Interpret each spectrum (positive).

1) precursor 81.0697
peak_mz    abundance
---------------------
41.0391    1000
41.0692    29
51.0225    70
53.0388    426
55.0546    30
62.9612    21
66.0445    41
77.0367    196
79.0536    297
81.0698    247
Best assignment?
Ion formula probably C6H9+. Estimated probability 0.73. Observed at 28.0 min.
Peak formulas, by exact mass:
  m/z 81.0698 precursor
  m/z 53.0388 C4H5+
  m/z 51.0225 C4H3+
  m/z 41.0391 C3H5+

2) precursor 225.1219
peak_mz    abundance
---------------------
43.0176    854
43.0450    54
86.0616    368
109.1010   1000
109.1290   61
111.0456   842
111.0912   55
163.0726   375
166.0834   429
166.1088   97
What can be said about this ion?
Fragments with one fitting formula: 86.0616 C4H8NO+, 43.0176 C2H3O+. Tentative formulas, best first: C11H17N2O3+ (score 0.34, explains 70%). Observed at 24.7 min.

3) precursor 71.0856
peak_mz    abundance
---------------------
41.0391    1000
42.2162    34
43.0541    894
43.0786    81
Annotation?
Ion formula C5H11+; adduct and structure open. Estimated probability 1.00. Observed at 29.4 min.
Peak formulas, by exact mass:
  m/z 43.0541 C3H7+
  m/z 41.0391 C3H5+

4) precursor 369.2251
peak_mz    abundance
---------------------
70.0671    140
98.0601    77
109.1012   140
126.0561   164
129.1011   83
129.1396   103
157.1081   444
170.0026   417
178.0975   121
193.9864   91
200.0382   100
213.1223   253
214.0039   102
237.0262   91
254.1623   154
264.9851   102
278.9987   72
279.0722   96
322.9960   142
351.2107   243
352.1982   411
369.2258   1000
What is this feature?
Ion formula probably C16H29N6O4+. Estimated probability 0.58. Observed at 39.8 min.
Candidates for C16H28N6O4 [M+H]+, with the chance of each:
  0.38 H-arg-pro-pro-oh sulfate salt, NC(N)=NCCCC(N)C(=O)N1CCCC1C(=O)N1CCCC1C(=O)O
  0.04 Pro-Arg-Pro, N=C(N)NCCCC(NC(=O)C1CCCN1)C(=O)N1CCCC1C(=O)O
  0.58 other
Peak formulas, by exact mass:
  m/z 369.2258 precursor
  m/z 352.1982 C16H26N5O4+
  m/z 351.2107 C16H27N6O3+
  m/z 254.1623 C11H20N5O2+
  m/z 178.0975 C9H12N3O+
  m/z 157.1081 C6H13N4O+
  m/z 129.1396 C7H17N2+
  m/z 126.0561 C6H8NO2+
  m/z 109.1012 C8H13+
  m/z 98.0601 C5H8NO+

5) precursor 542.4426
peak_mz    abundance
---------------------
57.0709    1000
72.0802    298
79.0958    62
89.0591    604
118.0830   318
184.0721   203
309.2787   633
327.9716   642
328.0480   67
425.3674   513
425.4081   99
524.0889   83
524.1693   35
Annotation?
Fragments with one fitting formula: 89.0591 C4H9O2+, 72.0802 C4H10N+, 57.0709 C4H9+. Observed at 24.5 min.

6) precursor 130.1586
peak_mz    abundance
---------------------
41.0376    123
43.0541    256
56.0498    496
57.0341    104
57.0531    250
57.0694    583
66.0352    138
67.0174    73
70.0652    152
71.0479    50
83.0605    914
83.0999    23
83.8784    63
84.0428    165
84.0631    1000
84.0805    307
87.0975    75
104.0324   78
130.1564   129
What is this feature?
Ion formula probably C8H20N+. Much of the strong signal is not assigned to this ion. Observed at 30.1 min.

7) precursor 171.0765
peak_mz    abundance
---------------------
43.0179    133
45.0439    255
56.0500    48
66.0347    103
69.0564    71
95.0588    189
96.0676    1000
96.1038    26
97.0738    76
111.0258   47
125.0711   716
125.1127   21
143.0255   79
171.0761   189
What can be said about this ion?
Tentatively 1-methyl-5-imidazolelactic acid, Cn1cncc1CC(O)C(=O)O (C7H10N2O3, [M+H]+). Estimated probability 0.60. Observed at 27.2 min.
Candidates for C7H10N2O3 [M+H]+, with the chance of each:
  0.60 1-methyl-5-imidazolelactic acid, Cn1cncc1CC(O)C(=O)O
  0.07 2-hydroxy-3-(1-methylimidazol-4-yl)propanoic acid, Cn1cnc(CC(O)C(=O)O)c1
  0.33 other
Peak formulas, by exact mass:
  m/z 171.0761 precursor
  m/z 125.0711 C6H9N2O+
  m/z 95.0588 C5H7N2+
  m/z 66.0347 C4H4N+
  m/z 56.0500 C3H6N+
  m/z 43.0179 C2H3O+

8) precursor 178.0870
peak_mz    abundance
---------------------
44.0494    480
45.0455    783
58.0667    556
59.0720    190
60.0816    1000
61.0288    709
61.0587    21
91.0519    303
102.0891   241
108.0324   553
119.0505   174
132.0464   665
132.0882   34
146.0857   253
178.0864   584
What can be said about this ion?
Mass differences fit C2H6O to 132.0464. Fragments with one fitting formula: 58.0667 C3H8N+, 44.0494 C2H6N+. Observed at 24.7 min.

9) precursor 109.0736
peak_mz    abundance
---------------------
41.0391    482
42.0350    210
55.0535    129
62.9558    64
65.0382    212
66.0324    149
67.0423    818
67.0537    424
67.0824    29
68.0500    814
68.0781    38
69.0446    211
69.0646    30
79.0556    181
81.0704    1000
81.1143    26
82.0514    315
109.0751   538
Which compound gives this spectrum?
Fragments with one fitting formula: 55.0535 C4H7+, 42.0350 C2H4N+, 41.0391 C3H5+. Observed at 34.5 min.

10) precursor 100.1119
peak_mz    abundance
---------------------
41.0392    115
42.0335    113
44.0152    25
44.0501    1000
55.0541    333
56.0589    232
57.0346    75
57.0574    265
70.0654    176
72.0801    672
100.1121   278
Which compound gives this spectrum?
Ion C6H14N+, likely [M+H]+ of C6H13N; structure open. Estimated probability 0.85. Observed at 24.8 min.
Peak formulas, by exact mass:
  m/z 100.1121 precursor
  m/z 72.0801 C4H10N+
  m/z 70.0654 C4H8N+
  m/z 55.0541 C4H7+
  m/z 44.0501 C2H6N+
  m/z 42.0335 C2H4N+
  m/z 41.0392 C3H5+

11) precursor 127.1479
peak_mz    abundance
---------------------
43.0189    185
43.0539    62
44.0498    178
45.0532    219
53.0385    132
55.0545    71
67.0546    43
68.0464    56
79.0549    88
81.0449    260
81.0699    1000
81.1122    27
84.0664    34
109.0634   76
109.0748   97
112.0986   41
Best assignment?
Ion formula probably C9H19+. Much of the strong signal is not assigned to this ion. Observed at 25.0 min.

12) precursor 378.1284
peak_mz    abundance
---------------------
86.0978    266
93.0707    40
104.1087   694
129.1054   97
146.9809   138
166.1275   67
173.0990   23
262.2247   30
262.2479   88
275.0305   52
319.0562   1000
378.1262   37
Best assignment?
A weak lead: LPC 5:1;O, C13H26NO8P, [M+Na]+. Estimated probability 0.51. Observed at 24.3 min.
Peak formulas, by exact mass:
  m/z 378.1262 precursor
  m/z 319.0562 C10H17NaO8P+
  m/z 275.0305 C8H13NaO7P+
  m/z 146.9809 C2H5NaO4P+
  m/z 104.1087 C5H14NO+
  m/z 93.0707 C7H9+
  m/z 86.0978 C5H12N+

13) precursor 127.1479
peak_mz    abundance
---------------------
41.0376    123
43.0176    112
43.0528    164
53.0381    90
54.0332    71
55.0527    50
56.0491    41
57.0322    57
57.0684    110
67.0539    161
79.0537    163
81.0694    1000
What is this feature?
Ion formula C9H19+; adduct and structure open. Much of the strong signal is not assigned to this ion. Observed at 33.6 min.

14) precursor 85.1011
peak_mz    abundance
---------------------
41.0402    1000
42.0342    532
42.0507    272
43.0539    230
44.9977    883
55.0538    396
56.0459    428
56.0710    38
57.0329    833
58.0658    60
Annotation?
Ion formula C6H13+; adduct and structure open. Much of the strong signal is not assigned to this ion. Observed at 25.2 min.

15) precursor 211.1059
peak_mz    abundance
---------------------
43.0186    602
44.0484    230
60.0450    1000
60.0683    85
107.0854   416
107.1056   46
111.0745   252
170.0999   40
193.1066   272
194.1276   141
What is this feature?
Fragments with one fitting formula: 60.0450 C2H6NO+, 44.0484 C2H6N+, 43.0186 C2H3O+. Tentative formulas, best first: C10H15N2O3+ (score 0.23, explains 64%). Observed at 30.6 min.

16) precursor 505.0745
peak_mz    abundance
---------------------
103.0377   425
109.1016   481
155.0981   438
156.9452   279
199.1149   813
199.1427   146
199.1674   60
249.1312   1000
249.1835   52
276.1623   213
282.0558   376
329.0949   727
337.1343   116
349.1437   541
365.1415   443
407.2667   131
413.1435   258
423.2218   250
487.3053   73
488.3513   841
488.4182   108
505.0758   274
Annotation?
Fragments with one fitting formula: 109.1016 C8H13+, 103.0377 C4H7O3+. Observed at 24.4 min.

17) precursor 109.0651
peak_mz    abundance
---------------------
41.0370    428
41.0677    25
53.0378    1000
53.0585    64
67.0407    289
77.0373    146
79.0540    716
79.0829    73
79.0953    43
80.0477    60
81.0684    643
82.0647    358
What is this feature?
Ion C7H9O+, likely [M+H]+ of C7H8O; structure open. Estimated probability 0.78. Observed at 31.7 min.
Peak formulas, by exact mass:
  m/z 81.0684 C6H9+
  m/z 79.0540 C6H7+
  m/z 77.0373 C6H5+
  m/z 53.0378 C4H5+
  m/z 41.0370 C3H5+

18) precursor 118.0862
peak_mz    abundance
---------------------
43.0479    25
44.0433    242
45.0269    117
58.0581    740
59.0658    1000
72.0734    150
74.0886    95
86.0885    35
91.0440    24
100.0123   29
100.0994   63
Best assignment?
Ion formula probably C5H12NO2+. Much of the strong signal is not assigned to this ion. Observed at 26.2 min.

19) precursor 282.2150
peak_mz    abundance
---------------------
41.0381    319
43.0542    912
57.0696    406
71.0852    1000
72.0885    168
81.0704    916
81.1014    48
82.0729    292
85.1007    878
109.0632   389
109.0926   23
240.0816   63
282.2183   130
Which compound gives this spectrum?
Fragments with one fitting formula: 85.1007 C6H13+, 81.0704 C6H9+, 71.0852 C5H11+, 57.0696 C4H9+, 43.0542 C3H7+, 41.0381 C3H5+. Tentative formulas, best first: C15H28N3O2+ (score 0.08, explains 77%). Observed at 28.0 min.

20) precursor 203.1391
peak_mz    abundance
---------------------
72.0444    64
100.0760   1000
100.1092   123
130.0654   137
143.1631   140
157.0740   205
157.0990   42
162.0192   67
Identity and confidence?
Ion C9H19N2O3+, likely [M+H]+ of C9H18N2O3; structure open. Estimated probability 0.71. Observed at 24.4 min.
Candidates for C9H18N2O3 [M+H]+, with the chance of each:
  0.15 N-Acetylisoputreanine, CC(=O)NCCCNCCCC(=O)O
  0.85 other
Peak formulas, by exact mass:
  m/z 157.0990 C7H13N2O2+
  m/z 100.0760 C5H10NO+
  m/z 72.0444 C3H6NO+

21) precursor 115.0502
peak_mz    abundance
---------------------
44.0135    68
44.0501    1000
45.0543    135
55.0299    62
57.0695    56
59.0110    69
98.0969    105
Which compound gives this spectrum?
Ion formula probably C4H7N2O2+. This ion alone may not settle the call. Estimated probability 0.84. Observed at 29.4 min.
Peak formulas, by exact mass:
  m/z 55.0299 C2H3N2+
  m/z 44.0501 C2H6N+
  m/z 44.0135 CH2NO+

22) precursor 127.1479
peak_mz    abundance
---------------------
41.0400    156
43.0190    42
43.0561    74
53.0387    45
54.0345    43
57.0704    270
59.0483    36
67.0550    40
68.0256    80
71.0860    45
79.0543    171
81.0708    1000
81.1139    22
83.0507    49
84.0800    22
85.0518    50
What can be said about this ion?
Ion formula C9H19+; adduct and structure open. Much of the strong signal is not assigned to this ion. Observed at 30.6 min.

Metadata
Organism: Homo sapiens
Mass spectrometer: 6545 Q-TOF LC/MS
This injection: dose: 10 uL injection; gradient duration: 120 min
Data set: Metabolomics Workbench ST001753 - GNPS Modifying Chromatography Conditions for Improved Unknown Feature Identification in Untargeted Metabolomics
Keywords: GNPS
